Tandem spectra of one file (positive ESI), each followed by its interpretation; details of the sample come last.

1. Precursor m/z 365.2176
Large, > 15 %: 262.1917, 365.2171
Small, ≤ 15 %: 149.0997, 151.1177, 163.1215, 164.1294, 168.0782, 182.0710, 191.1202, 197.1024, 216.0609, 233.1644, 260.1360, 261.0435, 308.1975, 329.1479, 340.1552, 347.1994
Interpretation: Formula candidates: C18H29N4O4+ (score 0.12, explains 59%). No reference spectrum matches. Retention time: 227 s.

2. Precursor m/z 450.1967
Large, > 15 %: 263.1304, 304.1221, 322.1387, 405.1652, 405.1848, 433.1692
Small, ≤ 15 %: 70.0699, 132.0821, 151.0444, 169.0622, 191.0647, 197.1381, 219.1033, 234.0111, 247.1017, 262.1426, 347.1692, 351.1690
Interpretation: C18H29N5NaO7+; most likely C18H29N5O7 as [M+Na]+. No structure assigned. Class: Polypeptides. Another ion of the same compound would help confirm this. Retention time: 229 s.
Fragment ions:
  m/z 191.0647 C4H12N2NaO5+
  m/z 197.1381 C7H18N4NaO+
  m/z 247.1017 C6H16N4NaO5+
  m/z 263.1304 C16H15N4+
  m/z 304.1221 C8H19N5NaO6+
  m/z 347.1692 C15H24N4NaO4+
  m/z 351.1690 C16H23N4O5+ (C2H6NNaO2 lost)
  m/z 433.1692 C18H26N4NaO7+ (NH3 lost)

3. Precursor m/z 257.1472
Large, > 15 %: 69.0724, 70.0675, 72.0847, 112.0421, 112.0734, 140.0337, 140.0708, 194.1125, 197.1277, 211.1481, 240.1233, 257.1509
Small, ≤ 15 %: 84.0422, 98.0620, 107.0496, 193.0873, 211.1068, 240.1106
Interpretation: Tentative composition C12H21N2O4+. Another ion of the same compound would help confirm this. Retention time: 229 s.
Fragment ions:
  m/z 107.0496 C7H7O+
  m/z 140.0337 C6H6NO3+
  m/z 140.0708 C7H10NO2+
  m/z 193.0873 C11H13O3+ (CH8N2O lost)
  m/z 197.1277 C10H17N2O2+ (C2H4O2 lost)
  m/z 211.1068 C10H15N2O3+ (C2H6O lost)
  m/z 240.1233 C12H18NO4+ (NH3 lost)
  m/z 257.1509 C12H21N2O4+ (precursor)

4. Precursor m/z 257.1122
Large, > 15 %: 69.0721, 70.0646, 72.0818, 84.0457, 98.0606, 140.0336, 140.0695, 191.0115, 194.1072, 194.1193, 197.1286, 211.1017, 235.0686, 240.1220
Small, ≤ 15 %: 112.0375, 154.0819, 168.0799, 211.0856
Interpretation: Low-mass fragments fit 98.0606 C5H8NO+, 72.0818 C4H10N+, 70.0646 C4H8N+. Possible markers: 70.0646 (proline immonium). No confident formula. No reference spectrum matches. Retention time: 230 s.

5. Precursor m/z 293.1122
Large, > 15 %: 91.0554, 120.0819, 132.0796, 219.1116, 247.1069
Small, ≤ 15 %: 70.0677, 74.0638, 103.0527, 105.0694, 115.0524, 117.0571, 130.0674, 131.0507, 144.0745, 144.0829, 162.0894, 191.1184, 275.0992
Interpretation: C14H17N2O5+; most likely C14H16N2O5 as [M+H]+. No structure assigned. Retention time: 230 s.

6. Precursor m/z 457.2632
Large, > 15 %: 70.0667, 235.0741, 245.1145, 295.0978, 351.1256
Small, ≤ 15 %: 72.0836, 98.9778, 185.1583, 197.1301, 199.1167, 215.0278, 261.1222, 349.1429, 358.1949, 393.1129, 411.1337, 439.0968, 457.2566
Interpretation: C21H37N4O7+; most likely C21H36N4O7 as [M+H]+. No structure assigned. This scan alone may not settle the call. Retention time: 231 s.
Fragment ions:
  m/z 197.1301 C10H17N2O2+
  m/z 235.0741 C14H9N3O+•
  m/z 245.1145 C10H17N2O5+

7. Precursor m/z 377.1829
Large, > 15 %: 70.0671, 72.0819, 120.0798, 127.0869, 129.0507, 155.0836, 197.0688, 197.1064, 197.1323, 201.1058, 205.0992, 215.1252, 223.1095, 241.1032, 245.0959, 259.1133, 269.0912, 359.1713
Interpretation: Tentative composition C21H26N2NaO3+. Retention time: 232 s.
Fragment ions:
  m/z 72.0819 C4H10N+
  m/z 127.0869 C6H11N2O+
  m/z 197.0688 C10H10N2NaO+
  m/z 197.1323 C15H17+
  m/z 241.1032 C19H13+
  m/z 245.0959 C18H13O+
  m/z 259.1133 C19H15O+
  m/z 359.1713 C21H24N2NaO2+ (H2O lost)

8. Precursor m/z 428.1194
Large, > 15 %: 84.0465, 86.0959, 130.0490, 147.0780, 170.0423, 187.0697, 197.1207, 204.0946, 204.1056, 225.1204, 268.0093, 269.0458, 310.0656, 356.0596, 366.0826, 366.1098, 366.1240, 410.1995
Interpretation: Low-mass fragments fit 86.0959 C5H12N+. Possible markers: 86.0959 (leucine or isoleucine immonium). No confident formula. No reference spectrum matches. Retention time: 232 s.

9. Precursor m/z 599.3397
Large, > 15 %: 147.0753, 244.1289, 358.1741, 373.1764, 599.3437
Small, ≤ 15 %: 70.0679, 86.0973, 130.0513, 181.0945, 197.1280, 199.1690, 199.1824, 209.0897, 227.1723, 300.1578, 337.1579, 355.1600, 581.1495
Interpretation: C27H47N6O9+; most likely C27H46N6O9 as [M+H]+. No structure assigned. This scan alone may not settle the call. Retention time: 233 s.
Fragment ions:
  m/z 86.0973 C5H12N+
  m/z 199.1690 C12H23O2+
  m/z 244.1289 C10H18N3O4+
  m/z 599.3437 C27H47N6O9+ (precursor)

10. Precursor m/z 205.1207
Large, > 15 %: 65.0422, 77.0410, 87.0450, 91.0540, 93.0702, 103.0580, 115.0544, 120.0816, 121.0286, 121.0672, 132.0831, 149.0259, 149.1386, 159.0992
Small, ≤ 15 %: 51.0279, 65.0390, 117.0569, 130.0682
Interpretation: Low-mass fragments fit 115.0544 C9H7+, 93.0702 C7H9+, 91.0540 C7H7+, 87.0450 C4H7O2+, 65.0390 C5H5+. Possible markers: 91.0540 (benzyl or tropylium). No confident formula. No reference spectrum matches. Retention time: 234 s.

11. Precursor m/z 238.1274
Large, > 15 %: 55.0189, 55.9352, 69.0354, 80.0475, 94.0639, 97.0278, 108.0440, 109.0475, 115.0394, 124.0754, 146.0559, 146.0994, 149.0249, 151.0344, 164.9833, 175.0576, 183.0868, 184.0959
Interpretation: Mass differences fit 3 H2O to 184.0959. Low-mass fragments fit 55.0189 C3H3O+. No confident formula. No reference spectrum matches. Retention time: 234 s.

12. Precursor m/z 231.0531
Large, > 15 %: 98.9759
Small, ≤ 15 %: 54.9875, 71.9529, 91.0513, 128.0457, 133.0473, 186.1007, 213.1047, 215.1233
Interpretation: Formula candidates: C6H17O5P2+ (score 0.08, explains 36%). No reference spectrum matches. Retention time: 238 s.

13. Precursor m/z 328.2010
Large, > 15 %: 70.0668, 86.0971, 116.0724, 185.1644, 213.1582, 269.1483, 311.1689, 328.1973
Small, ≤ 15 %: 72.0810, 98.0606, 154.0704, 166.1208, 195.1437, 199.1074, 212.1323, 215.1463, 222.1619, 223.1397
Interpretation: Low-mass fragments fit 86.0971 C5H12N+, 72.0810 C4H10N+. Possible markers: 86.0971 (leucine or isoleucine immonium). No confident formula. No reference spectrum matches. Retention time: 242 s.

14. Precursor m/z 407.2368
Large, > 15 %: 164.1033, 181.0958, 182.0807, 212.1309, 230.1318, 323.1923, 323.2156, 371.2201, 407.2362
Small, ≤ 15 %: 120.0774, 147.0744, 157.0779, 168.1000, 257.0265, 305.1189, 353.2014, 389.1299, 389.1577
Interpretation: No confident formula. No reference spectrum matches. Retention time: 248 s.

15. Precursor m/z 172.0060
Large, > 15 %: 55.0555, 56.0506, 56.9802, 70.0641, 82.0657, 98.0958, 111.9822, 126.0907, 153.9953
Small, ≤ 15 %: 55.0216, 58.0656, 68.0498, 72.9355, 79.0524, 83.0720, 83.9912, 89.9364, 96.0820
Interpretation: Ion formula C6H6NO3S+; adduct and structure open. Much of the strong signal is not assigned to this ion. Retention time: 249 s.

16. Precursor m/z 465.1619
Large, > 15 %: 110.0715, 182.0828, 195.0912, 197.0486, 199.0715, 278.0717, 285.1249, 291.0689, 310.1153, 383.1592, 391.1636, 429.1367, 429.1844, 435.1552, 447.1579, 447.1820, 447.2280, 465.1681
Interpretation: Mass differences fit CH2O to 435.1552, C2H2O3 to 391.1636. No confident formula. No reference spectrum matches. Retention time: 254 s.

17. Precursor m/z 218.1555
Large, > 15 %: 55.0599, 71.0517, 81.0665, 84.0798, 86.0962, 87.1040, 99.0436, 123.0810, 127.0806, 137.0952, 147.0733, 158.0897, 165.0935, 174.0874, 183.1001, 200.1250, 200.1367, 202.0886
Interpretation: Low-mass fragments fit 123.0810 C8H11O+, 86.0962 C5H12N+, 84.0798 C5H10N+. Possible markers: 86.0962 (leucine or isoleucine immonium), 84.0798 (lysine or pipecolate immonium). No confident formula. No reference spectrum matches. Retention time: 256 s.

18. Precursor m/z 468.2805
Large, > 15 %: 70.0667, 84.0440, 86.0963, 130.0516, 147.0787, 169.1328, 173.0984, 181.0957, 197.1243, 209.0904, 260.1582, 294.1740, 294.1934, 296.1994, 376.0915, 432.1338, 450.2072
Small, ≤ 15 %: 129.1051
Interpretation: Low-mass fragments fit 86.0963 C5H12N+, 84.0440 C4H6NO+. Possible markers: 86.0963 (leucine or isoleucine immonium), 84.0440 (glutamate or glutamine fragment). No confident formula. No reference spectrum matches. Retention time: 256 s.

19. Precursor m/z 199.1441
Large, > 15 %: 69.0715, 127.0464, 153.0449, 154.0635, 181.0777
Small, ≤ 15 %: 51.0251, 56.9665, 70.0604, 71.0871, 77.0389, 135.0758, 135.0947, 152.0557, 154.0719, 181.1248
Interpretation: Tentative composition C10H19N2O2+. This scan alone may not settle the call. Much of the strong signal is not assigned to this ion. Retention time: 262 s.

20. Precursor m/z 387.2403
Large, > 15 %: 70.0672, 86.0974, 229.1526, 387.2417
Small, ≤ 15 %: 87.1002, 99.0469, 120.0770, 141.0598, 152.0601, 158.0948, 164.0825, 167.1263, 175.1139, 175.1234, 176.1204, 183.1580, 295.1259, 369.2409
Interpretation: Low-mass fragments fit 86.0974 C5H12N+. Possible markers: 86.0974 (leucine or isoleucine immonium). No confident formula. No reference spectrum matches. Retention time: 262 s.

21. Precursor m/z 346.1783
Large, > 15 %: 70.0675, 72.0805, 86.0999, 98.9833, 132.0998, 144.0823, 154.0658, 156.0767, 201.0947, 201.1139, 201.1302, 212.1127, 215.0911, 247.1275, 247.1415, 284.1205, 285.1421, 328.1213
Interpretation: Low-mass fragments fit 156.0767 C6H10N3O2+, 72.0805 C4H10N+. No confident formula. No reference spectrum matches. Retention time: 265 s.

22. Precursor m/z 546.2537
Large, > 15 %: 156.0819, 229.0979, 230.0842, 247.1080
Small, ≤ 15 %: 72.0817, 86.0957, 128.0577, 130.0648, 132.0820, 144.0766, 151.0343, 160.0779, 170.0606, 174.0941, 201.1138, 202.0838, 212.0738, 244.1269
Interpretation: Low-mass fragments fit 156.0819 C11H10N+, 144.0766 C5H10N3O2+, 130.0648 C9H8N+. No confident formula. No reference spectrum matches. Retention time: 268 s.

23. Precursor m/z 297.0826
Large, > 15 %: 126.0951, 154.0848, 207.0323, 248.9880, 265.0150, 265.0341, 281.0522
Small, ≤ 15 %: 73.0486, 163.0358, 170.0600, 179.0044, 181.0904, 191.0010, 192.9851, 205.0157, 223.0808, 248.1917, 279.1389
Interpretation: Reads as siloxane background ion. Retention time: 268 s.

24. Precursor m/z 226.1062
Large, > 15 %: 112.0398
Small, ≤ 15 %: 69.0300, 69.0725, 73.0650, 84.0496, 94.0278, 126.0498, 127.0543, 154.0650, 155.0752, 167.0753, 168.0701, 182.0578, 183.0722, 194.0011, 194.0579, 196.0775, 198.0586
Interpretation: Low-mass fragments fit 112.0398 C5H6NO2+. Formula candidates: C11H16NO4+ (score 0.31, explains 47%). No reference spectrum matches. Retention time: 269 s.

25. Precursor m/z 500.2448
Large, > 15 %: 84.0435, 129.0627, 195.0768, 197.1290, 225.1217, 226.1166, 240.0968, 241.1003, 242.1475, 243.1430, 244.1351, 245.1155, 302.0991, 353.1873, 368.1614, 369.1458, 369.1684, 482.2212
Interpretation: No confident formula. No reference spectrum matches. Retention time: 271 s.

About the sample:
Source given for the study: vinegar
Instrument: Agilent 5977B,  TripleTOF5600
Sample: material: commercial vinegar
Dataset: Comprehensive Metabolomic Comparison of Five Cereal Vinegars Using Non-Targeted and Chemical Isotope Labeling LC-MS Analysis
